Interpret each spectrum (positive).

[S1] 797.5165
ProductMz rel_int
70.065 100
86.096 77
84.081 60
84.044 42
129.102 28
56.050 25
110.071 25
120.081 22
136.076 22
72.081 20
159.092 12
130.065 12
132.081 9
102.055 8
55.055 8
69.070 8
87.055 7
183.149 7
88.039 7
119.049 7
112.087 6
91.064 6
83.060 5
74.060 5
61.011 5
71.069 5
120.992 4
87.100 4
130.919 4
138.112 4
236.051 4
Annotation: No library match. Formula: undetermined. Low-mass fragments fit 159.092 C10H11N2+, 136.076 C8H10NO+, 132.081 C9H10N+, 130.065 C9H8N+, 129.102 C6H13N2O+, 120.081 C8H10N+, 110.071 C5H8N3+, 102.055 C4H8NO2+, 88.039 C3H6NO2+, 87.055 C3H7N2O+, 86.096 C5H12N+, 84.081 C5H10N+, 84.044 C4H6NO+, 83.060 C4H7N2+, 74.060 C3H8NO+, 72.081 C4H10N+, 70.065 C4H8N+, 69.070 C5H9+, 56.050 C3H6N+, 55.055 C4H7+. Often a marker: 136.076 (tyrosine immonium), 120.081 (phenylalanine immonium), 110.071 (histidine immonium); isomers are possible. Elutes at 5.1 min.

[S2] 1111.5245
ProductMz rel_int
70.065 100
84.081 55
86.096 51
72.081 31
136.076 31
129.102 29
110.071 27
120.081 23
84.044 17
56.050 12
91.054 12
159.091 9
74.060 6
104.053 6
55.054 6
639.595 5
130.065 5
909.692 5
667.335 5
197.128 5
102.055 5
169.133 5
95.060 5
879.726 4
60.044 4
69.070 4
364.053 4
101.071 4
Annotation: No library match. Formula: undetermined. Low-mass fragments fit 159.091 C10H11N2+, 136.076 C8H10NO+, 130.065 C9H8N+, 129.102 C6H13N2O+, 120.081 C8H10N+, 110.071 C5H8N3+, 91.054 C7H7+, 86.096 C5H12N+, 84.081 C5H10N+, 84.044 C4H6NO+, 74.060 C3H8NO+, 72.081 C4H10N+, 70.065 C4H8N+, 56.050 C3H6N+, 55.054 C4H7+. Often a marker: 136.076 (tyrosine immonium), 120.081 (phenylalanine immonium), 110.071 (histidine immonium); isomers are possible. Elutes at 5.1 min.

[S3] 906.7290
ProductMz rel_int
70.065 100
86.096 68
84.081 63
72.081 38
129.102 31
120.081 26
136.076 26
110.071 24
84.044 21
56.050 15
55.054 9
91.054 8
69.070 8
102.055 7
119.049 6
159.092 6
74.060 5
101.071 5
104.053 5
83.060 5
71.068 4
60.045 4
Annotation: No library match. Formula: undetermined. Low-mass fragments fit 159.092 C10H11N2+, 136.076 C8H10NO+, 129.102 C6H13N2O+, 120.081 C8H10N+, 110.071 C5H8N3+, 102.055 C4H8NO2+, 101.071 C4H9N2O+, 91.054 C7H7+, 86.096 C5H12N+, 84.081 C5H10N+, 84.044 C4H6NO+, 74.060 C3H8NO+, 72.081 C4H10N+, 70.065 C4H8N+, 69.070 C5H9+, 56.050 C3H6N+, 55.054 C4H7+. Often a marker: 136.076 (tyrosine immonium), 120.081 (phenylalanine immonium), 110.071 (histidine immonium); isomers are possible. Elutes at 5.1 min.

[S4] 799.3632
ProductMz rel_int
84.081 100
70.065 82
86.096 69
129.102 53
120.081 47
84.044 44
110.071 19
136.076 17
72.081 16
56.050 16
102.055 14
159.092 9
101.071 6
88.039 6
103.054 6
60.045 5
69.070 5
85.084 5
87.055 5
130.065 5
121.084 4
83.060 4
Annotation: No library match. Formula: undetermined. Low-mass fragments fit 159.092 C10H11N2+, 136.076 C8H10NO+, 129.102 C6H13N2O+, 120.081 C8H10N+, 110.071 C5H8N3+, 103.054 C8H7+, 102.055 C4H8NO2+, 101.071 C4H9N2O+, 88.039 C3H6NO2+, 86.096 C5H12N+, 84.081 C5H10N+, 84.044 C4H6NO+, 72.081 C4H10N+, 70.065 C4H8N+, 69.070 C5H9+, 60.045 C2H6NO+, 56.050 C3H6N+. Often a marker: 136.076 (tyrosine immonium), 120.081 (phenylalanine immonium), 110.071 (histidine immonium); isomers are possible. Elutes at 5.1 min.

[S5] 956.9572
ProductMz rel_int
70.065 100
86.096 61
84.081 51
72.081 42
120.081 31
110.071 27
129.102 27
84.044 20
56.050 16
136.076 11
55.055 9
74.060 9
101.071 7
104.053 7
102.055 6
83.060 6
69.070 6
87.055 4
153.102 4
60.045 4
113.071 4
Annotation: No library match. Formula: undetermined. Low-mass fragments fit 136.076 C8H10NO+, 129.102 C6H13N2O+, 120.081 C8H10N+, 110.071 C5H8N3+, 102.055 C4H8NO2+, 101.071 C4H9N2O+, 86.096 C5H12N+, 84.081 C5H10N+, 84.044 C4H6NO+, 83.060 C4H7N2+, 74.060 C3H8NO+, 72.081 C4H10N+, 70.065 C4H8N+, 69.070 C5H9+, 56.050 C3H6N+, 55.055 C4H7+. Often a marker: 120.081 (phenylalanine immonium), 110.071 (histidine immonium), 86.096 (leucine or isoleucine immonium); isomers are possible. Elutes at 5.2 min.

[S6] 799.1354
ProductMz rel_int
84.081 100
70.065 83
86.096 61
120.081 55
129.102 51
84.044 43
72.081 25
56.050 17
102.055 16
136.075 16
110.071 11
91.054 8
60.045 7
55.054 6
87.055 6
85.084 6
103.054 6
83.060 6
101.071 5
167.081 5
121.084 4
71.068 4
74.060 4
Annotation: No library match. Formula: undetermined. Low-mass fragments fit 136.075 C8H10NO+, 129.102 C6H13N2O+, 120.081 C8H10N+, 110.071 C5H8N3+, 103.054 C8H7+, 102.055 C4H8NO2+, 101.071 C4H9N2O+, 91.054 C7H7+, 87.055 C3H7N2O+, 86.096 C5H12N+, 84.081 C5H10N+, 84.044 C4H6NO+, 83.060 C4H7N2+, 72.081 C4H10N+, 70.065 C4H8N+, 60.045 C2H6NO+, 56.050 C3H6N+, 55.054 C4H7+. Often a marker: 136.075 (tyrosine immonium), 120.081 (phenylalanine immonium), 86.096 (leucine or isoleucine immonium); isomers are possible. Elutes at 5.3 min.

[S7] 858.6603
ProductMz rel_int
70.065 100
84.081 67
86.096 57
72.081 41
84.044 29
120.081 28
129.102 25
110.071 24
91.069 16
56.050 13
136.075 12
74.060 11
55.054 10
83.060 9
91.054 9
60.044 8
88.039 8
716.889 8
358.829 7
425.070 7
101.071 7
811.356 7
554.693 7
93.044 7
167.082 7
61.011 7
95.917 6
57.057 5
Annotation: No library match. Formula: undetermined. Low-mass fragments fit 167.082 C8H11N2O2+, 129.102 C6H13N2O+, 120.081 C8H10N+, 110.071 C5H8N3+, 101.071 C4H9N2O+, 93.044 C5H5N2+, 91.054 C7H7+, 88.039 C3H6NO2+, 86.096 C5H12N+, 84.081 C5H10N+, 84.044 C4H6NO+, 83.060 C4H7N2+, 74.060 C3H8NO+, 72.081 C4H10N+, 70.065 C4H8N+, 60.044 C2H6NO+, 56.050 C3H6N+, 55.054 C4H7+. Often a marker: 120.081 (phenylalanine immonium), 110.071 (histidine immonium), 86.096 (leucine or isoleucine immonium); isomers are possible. Elutes at 5.3 min.

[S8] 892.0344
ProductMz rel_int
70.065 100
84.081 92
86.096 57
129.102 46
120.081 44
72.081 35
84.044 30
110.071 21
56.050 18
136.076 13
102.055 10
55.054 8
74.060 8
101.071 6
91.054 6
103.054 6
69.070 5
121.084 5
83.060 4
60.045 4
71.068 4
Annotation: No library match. Formula: undetermined. Low-mass fragments fit 136.076 C8H10NO+, 129.102 C6H13N2O+, 120.081 C8H10N+, 110.071 C5H8N3+, 103.054 C8H7+, 102.055 C4H8NO2+, 101.071 C4H9N2O+, 91.054 C7H7+, 86.096 C5H12N+, 84.081 C5H10N+, 84.044 C4H6NO+, 74.060 C3H8NO+, 72.081 C4H10N+, 70.065 C4H8N+, 69.070 C5H9+, 56.050 C3H6N+, 55.054 C4H7+. Often a marker: 120.081 (phenylalanine immonium), 110.071 (histidine immonium), 86.096 (leucine or isoleucine immonium); isomers are possible. Elutes at 5.3 min.

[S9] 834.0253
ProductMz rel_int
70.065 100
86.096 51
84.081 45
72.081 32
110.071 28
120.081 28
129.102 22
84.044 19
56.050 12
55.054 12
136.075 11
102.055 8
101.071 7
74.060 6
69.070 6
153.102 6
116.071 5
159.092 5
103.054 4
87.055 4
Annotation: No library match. Formula: undetermined. Low-mass fragments fit 153.102 C8H13N2O+, 136.075 C8H10NO+, 129.102 C6H13N2O+, 120.081 C8H10N+, 116.071 C5H10NO2+, 110.071 C5H8N3+, 102.055 C4H8NO2+, 101.071 C4H9N2O+, 86.096 C5H12N+, 84.081 C5H10N+, 84.044 C4H6NO+, 74.060 C3H8NO+, 72.081 C4H10N+, 70.065 C4H8N+, 69.070 C5H9+, 56.050 C3H6N+, 55.054 C4H7+. Often a marker: 120.081 (phenylalanine immonium), 110.071 (histidine immonium), 86.096 (leucine or isoleucine immonium); isomers are possible. Elutes at 5.3 min.

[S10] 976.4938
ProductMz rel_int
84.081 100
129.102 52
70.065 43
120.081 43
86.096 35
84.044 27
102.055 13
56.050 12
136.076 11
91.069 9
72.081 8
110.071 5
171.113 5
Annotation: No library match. Formula: undetermined. Low-mass fragments fit 171.113 C8H15N2O2+, 136.076 C8H10NO+, 129.102 C6H13N2O+, 120.081 C8H10N+, 110.071 C5H8N3+, 102.055 C4H8NO2+, 86.096 C5H12N+, 84.081 C5H10N+, 84.044 C4H6NO+, 72.081 C4H10N+, 70.065 C4H8N+, 56.050 C3H6N+. Often a marker: 120.081 (phenylalanine immonium), 86.096 (leucine or isoleucine immonium), 84.081 (lysine or pipecolate immonium); isomers are possible. Elutes at 5.3 min.

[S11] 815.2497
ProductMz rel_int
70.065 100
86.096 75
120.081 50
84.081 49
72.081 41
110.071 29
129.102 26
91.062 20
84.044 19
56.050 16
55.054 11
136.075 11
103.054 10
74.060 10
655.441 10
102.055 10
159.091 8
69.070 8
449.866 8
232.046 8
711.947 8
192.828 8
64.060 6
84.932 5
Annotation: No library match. Formula: undetermined. Low-mass fragments fit 159.091 C10H11N2+, 136.075 C8H10NO+, 129.102 C6H13N2O+, 120.081 C8H10N+, 110.071 C5H8N3+, 103.054 C8H7+, 102.055 C4H8NO2+, 86.096 C5H12N+, 84.081 C5H10N+, 84.044 C4H6NO+, 74.060 C3H8NO+, 72.081 C4H10N+, 70.065 C4H8N+, 69.070 C5H9+, 56.050 C3H6N+, 55.054 C4H7+. Often a marker: 120.081 (phenylalanine immonium), 110.071 (histidine immonium), 86.096 (leucine or isoleucine immonium); isomers are possible. Elutes at 5.3 min.

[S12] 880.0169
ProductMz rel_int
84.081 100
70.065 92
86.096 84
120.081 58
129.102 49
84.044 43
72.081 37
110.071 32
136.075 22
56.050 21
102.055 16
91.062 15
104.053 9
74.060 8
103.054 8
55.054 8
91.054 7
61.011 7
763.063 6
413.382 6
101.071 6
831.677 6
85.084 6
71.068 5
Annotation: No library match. Formula: undetermined. Low-mass fragments fit 136.075 C8H10NO+, 129.102 C6H13N2O+, 120.081 C8H10N+, 110.071 C5H8N3+, 103.054 C8H7+, 102.055 C4H8NO2+, 101.071 C4H9N2O+, 91.054 C7H7+, 86.096 C5H12N+, 84.081 C5H10N+, 84.044 C4H6NO+, 74.060 C3H8NO+, 72.081 C4H10N+, 70.065 C4H8N+, 56.050 C3H6N+, 55.054 C4H7+. Often a marker: 136.075 (tyrosine immonium), 120.081 (phenylalanine immonium), 110.071 (histidine immonium); isomers are possible. Elutes at 5.3 min.

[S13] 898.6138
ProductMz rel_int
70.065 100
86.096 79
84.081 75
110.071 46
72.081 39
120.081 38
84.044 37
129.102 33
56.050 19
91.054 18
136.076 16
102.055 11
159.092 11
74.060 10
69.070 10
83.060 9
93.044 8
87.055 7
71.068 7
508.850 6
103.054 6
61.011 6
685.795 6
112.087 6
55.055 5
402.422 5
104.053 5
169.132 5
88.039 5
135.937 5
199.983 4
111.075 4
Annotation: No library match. Formula: undetermined. Low-mass fragments fit 159.092 C10H11N2+, 136.076 C8H10NO+, 129.102 C6H13N2O+, 120.081 C8H10N+, 110.071 C5H8N3+, 103.054 C8H7+, 102.055 C4H8NO2+, 93.044 C5H5N2+, 91.054 C7H7+, 87.055 C3H7N2O+, 86.096 C5H12N+, 84.081 C5H10N+, 84.044 C4H6NO+, 83.060 C4H7N2+, 74.060 C3H8NO+, 72.081 C4H10N+, 70.065 C4H8N+, 69.070 C5H9+, 56.050 C3H6N+, 55.055 C4H7+. Often a marker: 136.076 (tyrosine immonium), 120.081 (phenylalanine immonium), 110.071 (histidine immonium); isomers are possible. Elutes at 5.3 min.

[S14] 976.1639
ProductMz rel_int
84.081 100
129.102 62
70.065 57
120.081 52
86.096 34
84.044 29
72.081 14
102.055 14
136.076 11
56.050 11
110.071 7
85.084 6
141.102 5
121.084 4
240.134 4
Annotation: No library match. Formula: undetermined. Low-mass fragments fit 141.102 C7H13N2O+, 136.076 C8H10NO+, 129.102 C6H13N2O+, 120.081 C8H10N+, 110.071 C5H8N3+, 102.055 C4H8NO2+, 86.096 C5H12N+, 84.081 C5H10N+, 84.044 C4H6NO+, 72.081 C4H10N+, 70.065 C4H8N+, 56.050 C3H6N+. Often a marker: 120.081 (phenylalanine immonium), 86.096 (leucine or isoleucine immonium), 84.081 (lysine or pipecolate immonium); isomers are possible. Elutes at 5.3 min.

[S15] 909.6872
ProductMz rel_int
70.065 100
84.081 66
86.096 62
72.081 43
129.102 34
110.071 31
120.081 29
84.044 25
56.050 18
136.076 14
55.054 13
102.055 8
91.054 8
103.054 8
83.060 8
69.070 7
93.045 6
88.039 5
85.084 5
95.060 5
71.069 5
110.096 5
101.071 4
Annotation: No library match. Formula: undetermined. Low-mass fragments fit 136.076 C8H10NO+, 129.102 C6H13N2O+, 120.081 C8H10N+, 110.071 C5H8N3+, 103.054 C8H7+, 102.055 C4H8NO2+, 93.045 C5H5N2+, 91.054 C7H7+, 88.039 C3H6NO2+, 86.096 C5H12N+, 84.081 C5H10N+, 84.044 C4H6NO+, 83.060 C4H7N2+, 72.081 C4H10N+, 70.065 C4H8N+, 69.070 C5H9+, 56.050 C3H6N+, 55.054 C4H7+. Often a marker: 120.081 (phenylalanine immonium), 110.071 (histidine immonium), 86.096 (leucine or isoleucine immonium); isomers are possible. Elutes at 5.3 min.

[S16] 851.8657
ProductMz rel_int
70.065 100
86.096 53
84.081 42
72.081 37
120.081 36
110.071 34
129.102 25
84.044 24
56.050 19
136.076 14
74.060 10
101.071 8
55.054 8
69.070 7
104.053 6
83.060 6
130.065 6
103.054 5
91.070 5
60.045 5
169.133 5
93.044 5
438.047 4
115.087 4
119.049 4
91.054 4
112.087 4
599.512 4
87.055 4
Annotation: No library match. Formula: undetermined. Low-mass fragments fit 136.076 C8H10NO+, 130.065 C9H8N+, 129.102 C6H13N2O+, 120.081 C8H10N+, 110.071 C5H8N3+, 103.054 C8H7+, 101.071 C4H9N2O+, 86.096 C5H12N+, 84.081 C5H10N+, 84.044 C4H6NO+, 83.060 C4H7N2+, 74.060 C3H8NO+, 72.081 C4H10N+, 70.065 C4H8N+, 69.070 C5H9+, 56.050 C3H6N+, 55.054 C4H7+. Often a marker: 120.081 (phenylalanine immonium), 110.071 (histidine immonium), 86.096 (leucine or isoleucine immonium); isomers are possible. Elutes at 5.4 min.

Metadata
Organism or sample type: Mus musculus
Acquired on: Q Exactive
Preparation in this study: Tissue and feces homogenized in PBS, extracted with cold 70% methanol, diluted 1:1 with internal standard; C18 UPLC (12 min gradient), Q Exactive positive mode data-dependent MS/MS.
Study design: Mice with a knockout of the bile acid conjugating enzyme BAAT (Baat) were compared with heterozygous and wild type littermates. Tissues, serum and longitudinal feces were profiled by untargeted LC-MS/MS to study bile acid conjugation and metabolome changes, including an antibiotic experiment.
This injection: extract: 70% methanol; material: kidney; genotype: wild type
Title: BAAT knockout mouse metabolome
